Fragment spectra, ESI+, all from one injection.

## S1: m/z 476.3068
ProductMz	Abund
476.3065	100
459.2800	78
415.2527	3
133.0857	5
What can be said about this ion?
Likely decaethylene glycol, OCCOCCOCCOCCOCCOCCOCCOCCOCCOCCO (C20H42O11, [M+NH4]+). A better scan would help confirm this. Energy setting: 10.
Peaks: 133.0857 C6H13O3+; 459.2800 C20H43O11+; 476.3065 C20H46NO11+ precursor
Candidates for C20H42O11 [M+NH4]+, with the chance of each: decaethylene glycol, OCCOCCOCCOCCOCCOCCOCCOCCOCCOCCO, p=0.78; not listed, p=0.22

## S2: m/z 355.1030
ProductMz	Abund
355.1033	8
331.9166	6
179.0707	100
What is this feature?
Ion C16H19O9+, likely [M+H]+ of C16H18O9; structure open. Energy setting: 10.
Peaks: 179.0707 C10H11O3+; 355.1033 C16H19O9+ precursor

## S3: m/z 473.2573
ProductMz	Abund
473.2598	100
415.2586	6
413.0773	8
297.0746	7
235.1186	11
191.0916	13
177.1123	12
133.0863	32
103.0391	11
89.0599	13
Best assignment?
Tentative composition C24H41O7S+. Energy setting: 10.
Peaks: 103.0391 C4H7O3+; 191.0916 C8H15O5+; 235.1186 C10H19O6+; 473.2598 C24H41O7S+ precursor

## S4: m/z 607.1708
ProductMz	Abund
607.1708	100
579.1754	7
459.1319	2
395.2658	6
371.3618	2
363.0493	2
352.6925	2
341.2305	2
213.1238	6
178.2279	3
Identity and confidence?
Mass differences fit CO to 579.1754. Formula: undetermined. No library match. Energy setting: 10.

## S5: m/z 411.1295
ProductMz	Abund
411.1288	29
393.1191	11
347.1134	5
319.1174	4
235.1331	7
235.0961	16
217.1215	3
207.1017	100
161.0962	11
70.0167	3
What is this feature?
Tentative composition C19H23O10+. Energy setting: 15.
Peaks: 161.0962 C11H13O+; 207.1017 C12H15O3+; 235.0961 C13H15O4+; 235.1331 C14H19O3+; 347.1134 C18H19O7+; 393.1191 C19H21O9+; 411.1288 C19H23O10+ precursor

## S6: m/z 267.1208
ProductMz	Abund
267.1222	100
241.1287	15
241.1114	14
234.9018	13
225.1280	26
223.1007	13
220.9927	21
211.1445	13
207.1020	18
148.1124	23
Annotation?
Tentative composition C12H20NaO5+. A better scan would help confirm this. Energy setting: 30.

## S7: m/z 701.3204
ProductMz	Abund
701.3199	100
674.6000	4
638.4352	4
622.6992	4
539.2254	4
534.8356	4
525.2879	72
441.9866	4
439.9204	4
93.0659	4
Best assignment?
Mass differences fit C6H8O6 to 525.2879. Ranked ion formulas (unconfirmed): C39H49N4O4S2+ (score 0.14, explains 45%). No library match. Energy setting: 15.

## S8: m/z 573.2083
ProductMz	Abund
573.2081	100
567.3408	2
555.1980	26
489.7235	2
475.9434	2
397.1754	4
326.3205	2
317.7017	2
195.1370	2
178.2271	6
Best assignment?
[M+H]+ of C28H32N2O11; a weak lead is O=C(CN1C(=O)C(NC(CCc2ccccc2)C(=O)O)CCc2ccccc21)OC1OC(C(=O)O)C(O)C(O)C1O or something close to it. A better scan would help confirm this. Energy setting: 10.
Peaks: 397.1754 C22H25N2O5+; 555.1980 C28H31N2O10+; 573.2081 C28H33N2O11+ precursor
Candidates for C28H32N2O11 [M+H]+, with the chance of each: O=C(CN1C(=O)C(NC(CCc2ccccc2)C(=O)O)CCc2ccccc21)OC1OC(C(=O)O)C(O)C(O)C1O, p=0.32; O=C(O)CN1C(=O)C(NC(CCc2ccccc2)C(=O)OC2OC(C(=O)O)C(O)C(O)C2O)CCc2ccccc21 (in silico), p=0.03; not listed, p=0.65

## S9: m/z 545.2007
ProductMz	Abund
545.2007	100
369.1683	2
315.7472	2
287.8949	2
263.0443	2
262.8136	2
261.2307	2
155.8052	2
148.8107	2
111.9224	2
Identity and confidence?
Ion formula C26H34NaO11+; adduct and structure open. A better scan would help confirm this. Energy setting: 10.

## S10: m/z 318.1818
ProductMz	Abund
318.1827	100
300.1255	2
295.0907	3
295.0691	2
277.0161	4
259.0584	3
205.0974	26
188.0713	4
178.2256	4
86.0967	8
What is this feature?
[M+H]+ of C17H23N3O3; a weak lead is H-ile-trp-oh, CCC(C)C(N)C(=O)NC(Cc1c[nH]c2ccccc12)C(=O)O or something close to it. Energy setting: 10.
Peaks: 86.0967 C5H12N+; 188.0713 C11H10NO2+; 205.0974 C11H13N2O2+; 318.1827 C17H24N3O3+ precursor
Candidates for C17H23N3O3 [M+H]+, with the chance of each: H-ile-trp-oh, CCC(C)C(N)C(=O)NC(Cc1c[nH]c2ccccc12)C(=O)O, p=0.57; Leu-Trp, CC(C)CC(N)C(=O)NC(Cc1c[nH]c2ccccc12)C(=O)O, p=0.05; not listed, p=0.38

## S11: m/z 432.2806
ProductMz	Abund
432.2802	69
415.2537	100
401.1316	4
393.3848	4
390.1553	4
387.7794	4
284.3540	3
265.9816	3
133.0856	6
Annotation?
Likely Nonaethylene glycol, OCCOCCOCCOCCOCCOCCOCCOCCOCCO (C18H38O10, [M+NH4]+). A better scan would help confirm this. Energy setting: 10.
Peaks: 133.0856 C6H13O3+; 415.2537 C18H39O10+; 432.2802 C18H42NO10+ precursor
Candidates for C18H38O10 [M+NH4]+, with the chance of each: Nonaethylene glycol, OCCOCCOCCOCCOCCOCCOCCOCCOCCO, p=0.71; not listed, p=0.29

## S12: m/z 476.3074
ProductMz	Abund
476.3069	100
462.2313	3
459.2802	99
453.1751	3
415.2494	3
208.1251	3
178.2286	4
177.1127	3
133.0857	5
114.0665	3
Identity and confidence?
Likely decaethylene glycol, OCCOCCOCCOCCOCCOCCOCCOCCOCCOCCO (C20H42O11, [M+NH4]+). A better scan would help confirm this. Energy setting: 10.
Peaks: 133.0857 C6H13O3+; 459.2802 C20H43O11+; 476.3069 C20H46NO11+ precursor
Candidates for C20H42O11 [M+NH4]+, with the chance of each: decaethylene glycol, OCCOCCOCCOCCOCCOCCOCCOCCOCCOCCO, p=0.78; not listed, p=0.22

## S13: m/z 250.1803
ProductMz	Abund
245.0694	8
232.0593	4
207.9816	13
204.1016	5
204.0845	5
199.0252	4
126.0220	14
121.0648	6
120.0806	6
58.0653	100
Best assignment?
[M+H]+ of C15H23NO2; best candidate, uncertain: N,O-Desmethyltramadol, CN(C)CC1CCCCC1(O)c1cccc(O)c1. Energy setting: 30.
Peaks: 58.0653 C3H8N+; 120.0806 C8H10N+; 121.0648 C8H9O+
Candidates for C15H23NO2 [M+H]+, with the chance of each: N,O-Desmethyltramadol, CN(C)CC1CCCCC1(O)c1cccc(O)c1, p=0.55; not listed, p=0.45

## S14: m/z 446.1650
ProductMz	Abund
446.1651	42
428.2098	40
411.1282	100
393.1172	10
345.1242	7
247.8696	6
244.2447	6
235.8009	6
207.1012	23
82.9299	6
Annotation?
Ion C19H28NO11+, likely [M+NH4]+ of C19H24O11; structure open. A better scan would help confirm this. Energy setting: 10.
Peaks: 207.1012 C12H15O3+; 411.1282 C19H23O10+; 446.1651 C19H28NO11+ precursor

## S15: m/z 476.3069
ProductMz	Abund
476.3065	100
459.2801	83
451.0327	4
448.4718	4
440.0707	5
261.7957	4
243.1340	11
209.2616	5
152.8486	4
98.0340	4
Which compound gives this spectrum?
Likely decaethylene glycol, OCCOCCOCCOCCOCCOCCOCCOCCOCCOCCO (C20H42O11, [M+NH4]+). Likely class: Organooxygen compounds. A better scan would help confirm this. Energy setting: 10.
Peaks: 459.2801 C20H43O11+; 476.3065 C20H46NO11+ precursor
Candidates for C20H42O11 [M+NH4]+, with the chance of each: decaethylene glycol, OCCOCCOCCOCCOCCOCCOCCOCCOCCOCCO, p=0.78; not listed, p=0.22

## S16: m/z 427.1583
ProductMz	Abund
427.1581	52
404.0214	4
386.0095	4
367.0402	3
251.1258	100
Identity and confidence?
Ion C18H28NaO10+, likely [M+Na]+ of C18H28O10; structure open. A better scan would help confirm this. Energy setting: 15.
Peaks: 251.1258 C12H20NaO4+; 427.1581 C18H28NaO10+ precursor

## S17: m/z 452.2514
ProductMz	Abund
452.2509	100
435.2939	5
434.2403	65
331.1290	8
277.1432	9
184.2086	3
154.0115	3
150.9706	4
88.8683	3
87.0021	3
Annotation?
Mass differences fit H2O to 434.2403. Formula: undetermined. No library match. Energy setting: 10.

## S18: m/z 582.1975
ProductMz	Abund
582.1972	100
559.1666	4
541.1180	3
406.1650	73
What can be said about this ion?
Tentative composition C25H33ClN5O9+. Another ion of the same compound would help confirm this. Energy setting: 15.
Peaks: 406.1650 C19H25ClN5O3+; 582.1972 C25H33ClN5O9+ precursor

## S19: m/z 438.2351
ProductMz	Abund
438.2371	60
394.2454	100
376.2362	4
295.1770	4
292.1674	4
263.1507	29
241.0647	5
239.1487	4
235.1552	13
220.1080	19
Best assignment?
Ion C20H32N5O6+, likely [M+H]+ of C20H31N5O6; structure open. Energy setting: 15.
Peaks: 220.1080 C11H14N3O2+; 235.1552 C12H19N4O+; 263.1507 C13H19N4O2+; 295.1770 C14H23N4O3+; 394.2454 C19H32N5O4+; 438.2371 C20H32N5O6+ precursor

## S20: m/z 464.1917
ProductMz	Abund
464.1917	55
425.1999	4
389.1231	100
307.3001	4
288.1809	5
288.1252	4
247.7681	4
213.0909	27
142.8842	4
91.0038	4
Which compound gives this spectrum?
Ranked ion formulas (unconfirmed): C23H30NO9+ (score 0.49, explains 45%). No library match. Energy setting: 10.

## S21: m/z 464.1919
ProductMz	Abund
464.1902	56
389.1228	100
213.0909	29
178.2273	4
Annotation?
Ranked ion formulas (unconfirmed): C23H30NO9+ (score 0.68, explains 48%). If C23H30NO9+: assigned ions: 389.1228 C20H21O8+, 213.0909 C14H13O2+. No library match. Energy setting: 10.

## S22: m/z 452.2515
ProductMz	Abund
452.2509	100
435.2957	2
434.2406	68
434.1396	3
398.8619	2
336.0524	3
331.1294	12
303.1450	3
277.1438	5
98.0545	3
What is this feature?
Mass differences fit H2O to 434.2406. Formula: undetermined. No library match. Energy setting: 10.

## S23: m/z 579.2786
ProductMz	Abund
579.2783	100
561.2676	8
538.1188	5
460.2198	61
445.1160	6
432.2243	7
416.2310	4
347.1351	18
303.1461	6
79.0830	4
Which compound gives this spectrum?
Mass differences fit H2O to 561.2676. Formula: undetermined. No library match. Energy setting: 15.

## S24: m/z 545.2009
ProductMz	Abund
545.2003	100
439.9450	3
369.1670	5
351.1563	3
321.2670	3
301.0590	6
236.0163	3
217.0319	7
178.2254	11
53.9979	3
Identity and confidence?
Ion formula C26H34NaO11+; adduct and structure open. A better scan would help confirm this. Energy setting: 15.

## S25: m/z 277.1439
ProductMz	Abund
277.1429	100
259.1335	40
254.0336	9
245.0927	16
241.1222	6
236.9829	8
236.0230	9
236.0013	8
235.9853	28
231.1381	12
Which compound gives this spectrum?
Tentative composition C16H21O4+. Energy setting: 10.

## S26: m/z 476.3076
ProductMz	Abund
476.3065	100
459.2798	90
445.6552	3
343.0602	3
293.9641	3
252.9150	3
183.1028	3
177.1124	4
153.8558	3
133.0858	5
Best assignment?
Likely decaethylene glycol, OCCOCCOCCOCCOCCOCCOCCOCCOCCOCCO (C20H42O11, [M+NH4]+). Likely class: Organooxygen compounds. A better scan would help confirm this. Energy setting: 10.
Peaks: 133.0858 C6H13O3+; 177.1124 C8H17O4+; 459.2798 C20H43O11+; 476.3065 C20H46NO11+ precursor
Candidates for C20H42O11 [M+NH4]+, with the chance of each: decaethylene glycol, OCCOCCOCCOCCOCCOCCOCCOCCOCCOCCO, p=0.78; not listed, p=0.22

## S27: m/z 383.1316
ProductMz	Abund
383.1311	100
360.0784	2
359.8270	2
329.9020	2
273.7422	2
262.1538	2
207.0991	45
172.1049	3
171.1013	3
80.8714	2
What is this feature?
Tentative composition C16H24NaO9+. Energy setting: 10.
Peaks: 171.1013 C9H15O3+; 207.0991 C10H16NaO3+; 383.1311 C16H24NaO9+ precursor

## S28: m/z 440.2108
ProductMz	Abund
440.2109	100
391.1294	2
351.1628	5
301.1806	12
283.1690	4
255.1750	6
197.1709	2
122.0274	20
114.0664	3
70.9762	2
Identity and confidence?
Tentative composition C22H34NO6S+. Energy setting: 15.
Peaks: 122.0274 C3H8NO2S+; 255.1750 C18H23O+; 283.1690 C19H23O2+; 301.1806 C19H25O3+; 351.1628 C19H27O4S+; 440.2109 C22H34NO6S+ precursor

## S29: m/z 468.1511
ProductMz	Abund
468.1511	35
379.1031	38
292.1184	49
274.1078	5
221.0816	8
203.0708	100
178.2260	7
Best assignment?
Tentative composition C21H26NO11+. Energy setting: 15.
Peaks: 203.0708 C12H11O3+; 221.0816 C12H13O4+; 274.1078 C15H16NO4+; 292.1184 C15H18NO5+; 379.1031 C18H19O9+; 468.1511 C21H26NO11+ precursor

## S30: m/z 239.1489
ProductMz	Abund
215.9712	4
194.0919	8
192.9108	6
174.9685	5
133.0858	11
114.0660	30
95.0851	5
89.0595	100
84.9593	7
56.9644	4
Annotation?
Ion C10H23O6+, likely [M+H]+ of C10H22O6; structure open. Energy setting: 30.
Peaks: 89.0595 C4H9O2+; 95.0851 C7H11+; 133.0858 C6H13O3+
Candidates for C10H22O6 [M+H]+, with the chance of each: pentaethylene glycol, OCCOCCOCCOCCOCCO, p=0.31; not listed, p=0.69

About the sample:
Source given for the study: Homo sapiens
Project: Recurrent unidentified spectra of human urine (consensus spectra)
